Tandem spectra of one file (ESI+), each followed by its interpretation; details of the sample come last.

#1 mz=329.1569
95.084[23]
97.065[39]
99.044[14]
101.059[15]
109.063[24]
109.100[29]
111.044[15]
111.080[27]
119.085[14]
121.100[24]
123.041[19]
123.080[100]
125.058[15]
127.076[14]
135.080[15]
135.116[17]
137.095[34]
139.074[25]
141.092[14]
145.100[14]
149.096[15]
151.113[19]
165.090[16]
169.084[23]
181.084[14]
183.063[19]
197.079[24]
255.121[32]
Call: Ion formula probably C16H25O7+. The call may need more than this one scan. (p = 0.57). Retention time: 636 s.
Annotated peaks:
165.090 = C10H13O2+ loss of C6H12O5
151.113 = C10H15O+ loss of C6H10O6
149.096 = C10H13O+ loss of C6H12O6
145.100 = C11H13+ loss of C5H12O7
141.092 = C8H13O2+ loss of C8H12O5
137.095 = C9H13O+ loss of C7H12O6
135.116 = C10H15+ loss of C6H10O7
135.080 = C9H11O+ loss of C7H14O6
127.076 = C7H11O2+
125.058 = C7H9O2+
119.085 = C9H11+
111.080 = C7H11O+
111.044 = C6H7O2+
109.100 = C8H13+
109.063 = C7H9O+
101.059 = C5H9O2+
99.044 = C5H7O2+
97.065 = C6H9O+
95.084 = C7H11+
Ranked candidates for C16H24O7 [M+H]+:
Rhododendrin, CC(CCc1ccc(O)cc1)OC1OC(CO)C(O)C(O)C1O, p=0.20
CC(O)CCc1ccc(OC2OC(CO)C(O)C(O)C2O)cc1, p=0.05
none of these, p=0.75

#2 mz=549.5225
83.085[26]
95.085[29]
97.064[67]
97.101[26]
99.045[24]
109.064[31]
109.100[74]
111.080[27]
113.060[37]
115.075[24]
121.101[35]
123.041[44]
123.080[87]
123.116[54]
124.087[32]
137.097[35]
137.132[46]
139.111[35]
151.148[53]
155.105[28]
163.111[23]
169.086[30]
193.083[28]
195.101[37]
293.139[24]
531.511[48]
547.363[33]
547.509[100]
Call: Precursor loses H2O to 531.511. Candidate ion formulas, none certain: C36H69O3+ (score 0.90, explains 91%). Under C36H69O3+: fragments: 531.511 C36H67O2+, 169.086 C9H13O3+, 163.111 C11H15O+, 155.105 C9H15O2+, 151.148 C11H19+, 139.111 C9H15O+, 137.132 C10H17+, 137.097 C9H13O+, 123.116 C9H15+, 115.075 C6H11O2+, 113.060 C6H9O2+, 111.080 C7H11O+, 109.100 C8H13+, 109.064 C7H9O+, 99.045 C5H7O2+, 97.101 C7H13+, 97.064 C6H9O+, 95.085 C7H11+, 83.085 C6H11+. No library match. Retention time: 637 s.

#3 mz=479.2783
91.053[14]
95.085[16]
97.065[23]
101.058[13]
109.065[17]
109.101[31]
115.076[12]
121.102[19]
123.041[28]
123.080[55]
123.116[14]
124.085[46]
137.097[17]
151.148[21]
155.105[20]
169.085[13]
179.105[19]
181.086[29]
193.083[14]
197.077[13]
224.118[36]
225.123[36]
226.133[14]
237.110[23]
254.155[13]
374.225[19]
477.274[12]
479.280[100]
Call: No formula scored well. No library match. Retention time: 638 s.

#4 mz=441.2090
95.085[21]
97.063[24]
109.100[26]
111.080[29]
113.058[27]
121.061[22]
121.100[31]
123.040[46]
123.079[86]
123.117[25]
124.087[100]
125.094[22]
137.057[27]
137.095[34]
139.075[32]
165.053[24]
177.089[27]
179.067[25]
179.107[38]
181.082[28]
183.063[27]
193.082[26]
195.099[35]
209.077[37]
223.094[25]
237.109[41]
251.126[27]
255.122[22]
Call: Candidate ion formulas, none certain: C20H34NaO9+ (score 0.15, explains 100%). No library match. Retention time: 643 s.

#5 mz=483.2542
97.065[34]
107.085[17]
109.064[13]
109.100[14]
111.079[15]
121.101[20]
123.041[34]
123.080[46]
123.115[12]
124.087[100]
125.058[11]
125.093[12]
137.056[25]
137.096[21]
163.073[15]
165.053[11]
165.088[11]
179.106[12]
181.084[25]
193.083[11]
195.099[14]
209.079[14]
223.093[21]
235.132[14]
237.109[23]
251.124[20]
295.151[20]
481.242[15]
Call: Candidate ion formulas, none certain: C23H40NaO9+ (score 0.10, explains 100%). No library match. Retention time: 644 s.

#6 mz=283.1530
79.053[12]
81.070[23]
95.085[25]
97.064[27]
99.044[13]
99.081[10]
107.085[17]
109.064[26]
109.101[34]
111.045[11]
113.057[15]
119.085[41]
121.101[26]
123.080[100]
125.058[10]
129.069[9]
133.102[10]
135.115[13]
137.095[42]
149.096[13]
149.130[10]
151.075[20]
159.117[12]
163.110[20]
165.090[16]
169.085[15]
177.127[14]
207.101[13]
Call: [M+H]+ of C15H22O5, probably artemisinin, CC1CCC2C(C)C(=O)OC3OC4(C)CCC1C32OO4. (p = 0.72). Retention time: 647 s.
Annotated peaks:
207.101 = C12H15O3+ loss of C3H8O2
177.127 = C12H17O+ loss of C3H6O4
169.085 = C9H13O3+ loss of C6H10O2
165.090 = C10H13O2+ loss of C5H10O3
159.117 = C12H15+ loss of C3H8O5
151.075 = C9H11O2+ loss of C6H12O3
149.096 = C10H13O+ loss of C5H10O4
137.095 = C9H13O+ loss of C6H10O4
133.102 = C10H13+ loss of C5H10O5
129.069 = C10H9+ loss of C5H14O5
125.058 = C7H9O2+ loss of C8H14O3
119.085 = C9H11+ loss of C6H12O5
111.045 = C6H7O2+ loss of C9H16O3
109.101 = C8H13+ loss of C7H10O5
109.064 = C7H9O+ loss of C8H14O4
107.085 = C8H11+ loss of C7H12O5
99.081 = C6H11O+ loss of C9H12O4
99.044 = C5H7O2+ loss of C10H16O3
97.064 = C6H9O+ loss of C9H14O4
95.085 = C7H11+ loss of C8H12O5
81.070 = C6H9+
79.053 = C6H7+
Ranked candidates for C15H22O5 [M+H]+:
artemisinin, CC1CCC2C(C)C(=O)OC3OC4(C)CCC1C32OO4, p=0.72
CC1CCC2CC(=O)OC3(C)OC4(C)CCC1C23OO4, p=0.05
CC1CCC23OOC(C)(O2)C2OC3(C1)C(C)C(=O)C2C, p=0.04
CC1COC2OC3(C)CCC4C(C)C(=O)CC1C24OO3, p=0.03
none of these, p=0.16

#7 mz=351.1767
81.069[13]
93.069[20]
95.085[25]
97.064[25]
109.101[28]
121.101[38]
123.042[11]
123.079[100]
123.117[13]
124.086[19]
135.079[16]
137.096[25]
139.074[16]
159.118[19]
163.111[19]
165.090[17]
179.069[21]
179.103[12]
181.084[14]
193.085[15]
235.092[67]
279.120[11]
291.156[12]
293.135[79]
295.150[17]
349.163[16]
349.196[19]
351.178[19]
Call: Ion formula probably C17H28NaO6+. (p = 0.72). Retention time: 647 s.
Annotated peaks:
351.178 = C17H28NaO6+ precursor
293.135 = C14H22NaO5+ loss of C3H6O
291.156 = C15H24NaO4+ loss of C2H4O2
235.092 = C11H16NaO4+ loss of C6H12O2
163.111 = C11H15O+ loss of C6H13NaO5
159.118 = C12H15+ loss of C5H13NaO6
137.096 = C9H13O+
123.117 = C9H15+
109.101 = C8H13+
97.064 = C6H9O+
95.085 = C7H11+
93.069 = C7H9+

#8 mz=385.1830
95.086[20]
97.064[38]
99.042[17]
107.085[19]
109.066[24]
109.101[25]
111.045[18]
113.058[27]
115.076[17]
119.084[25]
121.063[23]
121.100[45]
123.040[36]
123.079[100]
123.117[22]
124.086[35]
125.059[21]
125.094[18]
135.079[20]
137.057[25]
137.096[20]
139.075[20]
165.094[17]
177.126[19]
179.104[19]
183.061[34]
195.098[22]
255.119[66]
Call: Small ions: 123.117 C9H15+, 95.086 C7H11+. Candidate ion formulas, none certain: C17H30NaO8+ (score 0.15, explains 100%). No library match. Retention time: 649 s.

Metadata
Organism: Homo sapiens
Instrument: maXis
Preparation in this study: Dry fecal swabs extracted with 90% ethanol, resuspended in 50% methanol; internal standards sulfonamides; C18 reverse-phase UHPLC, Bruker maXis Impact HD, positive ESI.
Sample: extract: 90% ethanol, resuspended in 50% methanol; material: feces (swab extract); method: C18 RP-UHPLC, positive ESI, Bruker maXis Impact HD
Dataset: feeding study
